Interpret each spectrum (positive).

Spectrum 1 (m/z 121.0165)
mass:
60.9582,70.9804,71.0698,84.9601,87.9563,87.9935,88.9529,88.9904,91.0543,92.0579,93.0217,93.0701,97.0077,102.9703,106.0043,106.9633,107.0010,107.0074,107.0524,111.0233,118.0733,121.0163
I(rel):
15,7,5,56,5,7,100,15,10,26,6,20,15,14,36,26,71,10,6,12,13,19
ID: Losses from the precursor: CH4O to 88.9904. Formula: undetermined. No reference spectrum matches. Eluted at 1222 s.

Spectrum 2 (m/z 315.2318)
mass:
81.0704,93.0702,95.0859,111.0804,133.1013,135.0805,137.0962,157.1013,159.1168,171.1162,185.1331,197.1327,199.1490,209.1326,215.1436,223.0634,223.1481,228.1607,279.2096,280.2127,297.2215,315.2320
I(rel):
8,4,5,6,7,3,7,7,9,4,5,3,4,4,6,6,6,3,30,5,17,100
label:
C6H9+,C7H9+,C7H11+,C7H11O+,C10H13+,C9H11O+,C9H13O+,C12H13+,C12H15+,C13H15+,C14H17+,C15H17+,C15H19+,-,C15H19O+,-,-,-,-,-,C21H29O+ (loss of H2O),C21H31O2+ precursor
ID: Likely formula C21H30O2 ([M+H]+, ion C21H31O2+). (p = 0.76). Eluted at 1215 s.
Structure candidates for C21H30O2 [M+H]+, most likely first: 7-Dehydropregnenolone, CC(=O)C1CCC2C3=CC=C4CC(O)CCC4(C)C3CCC12C: 28% | not listed: 72%

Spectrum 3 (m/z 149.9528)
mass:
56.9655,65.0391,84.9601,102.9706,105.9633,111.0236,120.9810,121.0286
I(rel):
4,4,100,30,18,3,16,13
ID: Likely inorganic or metal-containing ion. (p = 0.80). Eluted at 1229 s.

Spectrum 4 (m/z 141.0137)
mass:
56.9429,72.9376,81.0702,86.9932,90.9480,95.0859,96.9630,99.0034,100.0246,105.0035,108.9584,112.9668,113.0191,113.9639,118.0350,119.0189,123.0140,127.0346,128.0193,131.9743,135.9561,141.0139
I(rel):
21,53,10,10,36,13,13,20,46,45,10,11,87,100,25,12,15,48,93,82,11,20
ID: Likely inorganic or metal-containing ion. A better scan would help confirm this. (p = 0.78). Eluted at 1214 s.

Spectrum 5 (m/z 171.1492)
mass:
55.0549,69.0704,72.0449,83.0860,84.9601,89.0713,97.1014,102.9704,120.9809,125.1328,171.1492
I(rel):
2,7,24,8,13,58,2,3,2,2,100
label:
-,C5H9+,C3H6NO+ (loss of C6H13N),C6H11+ (loss of C3H8N2O),-,C3H9N2O+ (loss of C6H10),-,-,-,-,C9H19N2O+ precursor
ID: Tentatively 3-Cyclohexyl-1,1-dimethylurea, CN(C)C(=O)NC1CCCCC1 (C9H18N2O, [M+H]+). (p = 0.62). Eluted at 1216 s.
Structure candidates for C9H18N2O [M+H]+, most likely first: 3-Cyclohexyl-1,1-dimethylurea, CN(C)C(=O)NC1CCCCC1: 62% | not listed: 38%

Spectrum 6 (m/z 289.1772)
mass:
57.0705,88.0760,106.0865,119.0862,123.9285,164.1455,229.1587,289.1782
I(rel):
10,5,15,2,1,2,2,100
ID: Low-mass fragments fit 119.0862 C9H11+, 106.0865 C4H12NO2+, 88.0760 C4H10NO+, 57.0705 C4H9+. Formula: undetermined. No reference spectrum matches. Eluted at 1227 s.

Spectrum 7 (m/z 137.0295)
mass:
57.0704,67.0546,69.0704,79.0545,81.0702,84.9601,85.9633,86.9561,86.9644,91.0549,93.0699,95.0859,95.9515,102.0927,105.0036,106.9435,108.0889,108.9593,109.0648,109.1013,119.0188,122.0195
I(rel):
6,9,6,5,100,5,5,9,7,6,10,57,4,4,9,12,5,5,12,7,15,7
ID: Losses from the precursor: H2O to 119.0188. Low-mass fragments fit 91.0549 C7H7+. Formula: undetermined. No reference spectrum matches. Eluted at 1223 s.

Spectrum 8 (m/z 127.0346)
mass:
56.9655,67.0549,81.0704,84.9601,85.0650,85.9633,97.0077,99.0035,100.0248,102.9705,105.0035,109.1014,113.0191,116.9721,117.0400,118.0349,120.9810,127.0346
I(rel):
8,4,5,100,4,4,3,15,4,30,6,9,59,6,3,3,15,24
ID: Losses from the precursor: C2H4 to 99.0035. Formula: undetermined. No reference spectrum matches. Eluted at 1214 s.

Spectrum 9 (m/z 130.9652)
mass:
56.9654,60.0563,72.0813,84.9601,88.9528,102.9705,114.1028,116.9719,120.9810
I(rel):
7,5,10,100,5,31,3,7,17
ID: Likely inorganic or metal-containing ion. (p = 0.80). Eluted at 1222 s.

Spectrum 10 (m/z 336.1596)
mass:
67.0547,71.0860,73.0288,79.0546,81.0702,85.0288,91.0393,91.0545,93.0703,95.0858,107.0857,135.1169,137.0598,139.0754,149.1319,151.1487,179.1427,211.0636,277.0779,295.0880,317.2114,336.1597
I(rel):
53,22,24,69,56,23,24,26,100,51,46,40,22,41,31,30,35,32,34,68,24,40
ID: Low-mass fragments fit 151.1487 C11H19+, 135.1169 C10H15+, 107.0857 C8H11+, 95.0858 C7H11+, 93.0703 C7H9+, 91.0545 C7H7+, 91.0393 C3H7O3+, 85.0288 C4H5O2+, 81.0702 C6H9+, 79.0546 C6H7+, 73.0288 C3H5O2+, 71.0860 C5H11+, 67.0547 C5H7+. Often a marker: 91.0545 (benzyl or tropylium); isomers are possible. Formula: undetermined. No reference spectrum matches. Eluted at 1229 s.

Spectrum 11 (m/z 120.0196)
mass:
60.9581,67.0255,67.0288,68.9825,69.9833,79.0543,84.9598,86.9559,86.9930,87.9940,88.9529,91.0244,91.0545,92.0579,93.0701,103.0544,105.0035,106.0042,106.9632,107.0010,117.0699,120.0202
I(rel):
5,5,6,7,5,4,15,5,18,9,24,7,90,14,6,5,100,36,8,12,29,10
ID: Formula: undetermined. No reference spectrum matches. Eluted at 1219 s.

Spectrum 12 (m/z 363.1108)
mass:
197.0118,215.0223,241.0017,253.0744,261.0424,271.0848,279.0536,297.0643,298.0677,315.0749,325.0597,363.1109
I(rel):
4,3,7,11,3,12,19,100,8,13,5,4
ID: Likely metal adduct ion. (p = 0.76). Eluted at 1225 s.

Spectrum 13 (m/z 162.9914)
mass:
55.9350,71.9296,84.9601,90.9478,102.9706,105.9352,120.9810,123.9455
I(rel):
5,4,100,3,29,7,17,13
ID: Likely inorganic or metal-containing ion. (p = 0.80). Eluted at 1218 s.

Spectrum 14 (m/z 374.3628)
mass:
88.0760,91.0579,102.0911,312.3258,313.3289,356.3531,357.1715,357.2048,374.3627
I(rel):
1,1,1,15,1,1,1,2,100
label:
C4H10NO+,-,-,C20H42NO+ (loss of C2H6O2),-,C22H46NO2+ (loss of H2O),-,-,C22H48NO3+ precursor
ID: [M+H]+ of C22H47NO3; a weak lead is 2-[hexadecyl-[2-(2-hydroxyethoxy)ethyl]amino]ethanol, CCCCCCCCCCCCCCCCN(CCO)CCOCCO or something close to it. (p = 0.68). Eluted at 1226 s.
Structure candidates for C22H47NO3 [M+H]+, most likely first: 2-[hexadecyl-[2-(2-hydroxyethoxy)ethyl]amino]ethanol, CCCCCCCCCCCCCCCCN(CCO)CCOCCO: 68% | not listed: 32%

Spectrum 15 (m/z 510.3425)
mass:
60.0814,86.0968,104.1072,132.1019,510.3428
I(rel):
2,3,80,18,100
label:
-,-,C5H14NO+,C6H14NO2+,C28H48NO7+ precursor
ID: [M+H]+ of C28H47NO7; probably LDGCC 18:4, CCC=CCC=CCC=CCC=CCCCCC(=O)OCC(O)COC(OCC[N+](C)(C)C)C(=O)[O-] or a near isomer. Likely class: Fatty Acyls. (p = 0.78). Eluted at 1228 s.
Structure candidates for C28H47NO7 [M+H]+, most likely first: LDGCC 18:4, CCC=CCC=CCC=CCC=CCCCCC(=O)OCC(O)COC(OCC[N+](C)(C)C)C(=O)[O-]: 78% | not listed: 22%

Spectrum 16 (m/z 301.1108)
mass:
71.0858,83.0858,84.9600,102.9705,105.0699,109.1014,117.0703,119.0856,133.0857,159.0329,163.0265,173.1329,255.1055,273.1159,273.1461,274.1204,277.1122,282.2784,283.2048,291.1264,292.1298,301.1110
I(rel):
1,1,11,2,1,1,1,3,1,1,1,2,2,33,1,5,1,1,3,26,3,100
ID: Losses from the precursor: CO to 273.1159. Low-mass fragments fit 173.1329 C13H17+, 119.0856 C9H11+. Formula: undetermined. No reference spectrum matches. Eluted at 1221 s.

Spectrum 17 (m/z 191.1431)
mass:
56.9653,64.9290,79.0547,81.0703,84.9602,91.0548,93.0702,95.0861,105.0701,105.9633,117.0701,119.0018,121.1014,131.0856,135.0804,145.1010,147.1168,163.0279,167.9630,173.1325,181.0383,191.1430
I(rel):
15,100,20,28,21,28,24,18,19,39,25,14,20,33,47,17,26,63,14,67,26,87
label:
-,-,C6H7+,C6H9+,-,C7H7+,C7H9+ (loss of C6H10O),C7H11+ (loss of C6H8O),C8H9+ (loss of C5H10O),-,C9H9+ (loss of C4H10O),-,C9H13+ (loss of C4H6O),C10H11+ (loss of C3H8O),C9H11O+ (loss of C4H8),C11H13+ (loss of C2H6O),C11H15+ (loss of C2H4O),-,-,C13H17+ (loss of H2O),-,C13H19O+ precursor
ID: Ion formula C13H19O+; adduct and structure open. (p = 1.00). Eluted at 1217 s.
Structure candidates for C13H18O [M+H]+, most likely first: 4-[(E)-but-2-enylidene]-3,5,5-trimethylcyclohex-2-en-1-one, CC=CC=C1C(C)=CC(=O)CC1(C)C: 25% | 5-hexa-1,5-dien-2-yl-2-methylcyclohex-2-en-1-one, C=CCCC(=C)C1CC=C(C)C(=O)C1: 15% | 4-but-3-enylidene-3,5,5-trimethylcyclohex-2-en-1-one, C=CCC=C1C(C)=CC(=O)CC1(C)C: 7% | 1-(6,6-dimethyl-2-bicyclo[3.1.0]hex-2-enyl)pent-4-en-1-one, C=CCCC(=O)C1=CCC2C1C2(C)C: 5% | not listed: 48%

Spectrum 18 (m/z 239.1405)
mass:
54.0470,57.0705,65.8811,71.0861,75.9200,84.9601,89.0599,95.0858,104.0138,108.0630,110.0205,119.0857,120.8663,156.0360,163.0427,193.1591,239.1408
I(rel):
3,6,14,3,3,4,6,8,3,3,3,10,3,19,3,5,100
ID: Low-mass fragments fit 119.0857 C9H11+, 95.0858 C7H11+, 89.0599 C4H9O2+, 71.0861 C5H11+, 57.0705 C4H9+. Often a marker: 89.0599 (polyethylene glycol unit); isomers are possible. Formula: undetermined. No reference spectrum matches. Eluted at 1219 s.

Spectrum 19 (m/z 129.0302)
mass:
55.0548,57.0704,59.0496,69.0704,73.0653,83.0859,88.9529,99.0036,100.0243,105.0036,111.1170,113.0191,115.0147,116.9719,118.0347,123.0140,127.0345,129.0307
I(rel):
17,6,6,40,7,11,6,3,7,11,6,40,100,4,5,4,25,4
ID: Formula: undetermined. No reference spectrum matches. Eluted at 1221 s.

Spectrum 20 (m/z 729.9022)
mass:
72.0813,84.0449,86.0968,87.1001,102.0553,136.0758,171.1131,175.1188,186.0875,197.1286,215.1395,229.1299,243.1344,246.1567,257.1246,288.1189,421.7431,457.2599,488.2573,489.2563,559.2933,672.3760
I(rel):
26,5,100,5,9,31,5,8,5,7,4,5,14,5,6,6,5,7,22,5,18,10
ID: Low-mass fragments fit 171.1131 C8H15N2O2+, 136.0758 C8H10NO+, 102.0553 C4H8NO2+, 86.0968 C5H12N+, 84.0449 C4H6NO+, 72.0813 C4H10N+. Often a marker: 136.0758 (tyrosine immonium), 86.0968 (leucine or isoleucine immonium); isomers are possible. Formula: undetermined. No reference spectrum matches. Eluted at 1220 s.

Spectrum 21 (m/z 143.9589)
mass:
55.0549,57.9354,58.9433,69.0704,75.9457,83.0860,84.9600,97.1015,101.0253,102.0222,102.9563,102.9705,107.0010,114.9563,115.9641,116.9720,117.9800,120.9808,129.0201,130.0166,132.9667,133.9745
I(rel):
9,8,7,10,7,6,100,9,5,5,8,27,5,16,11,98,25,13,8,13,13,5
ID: Likely inorganic or metal-containing ion. (p = 0.80). Eluted at 1222 s.

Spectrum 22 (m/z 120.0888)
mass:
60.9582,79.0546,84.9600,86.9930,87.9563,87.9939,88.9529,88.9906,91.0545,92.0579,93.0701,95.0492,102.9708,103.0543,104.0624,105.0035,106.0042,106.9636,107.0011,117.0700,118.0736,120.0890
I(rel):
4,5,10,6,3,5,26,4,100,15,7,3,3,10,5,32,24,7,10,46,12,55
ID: Formula: undetermined. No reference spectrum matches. Eluted at 1221 s.

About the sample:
Organism or sample type: Pavona decussata
Acquired on: ThermoTM Q-ExactiveTM mass spectrometer
Preparation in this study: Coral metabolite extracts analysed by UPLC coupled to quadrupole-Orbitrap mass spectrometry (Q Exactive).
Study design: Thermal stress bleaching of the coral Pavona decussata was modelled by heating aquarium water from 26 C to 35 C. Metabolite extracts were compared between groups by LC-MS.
This injection: material: coral
Dataset: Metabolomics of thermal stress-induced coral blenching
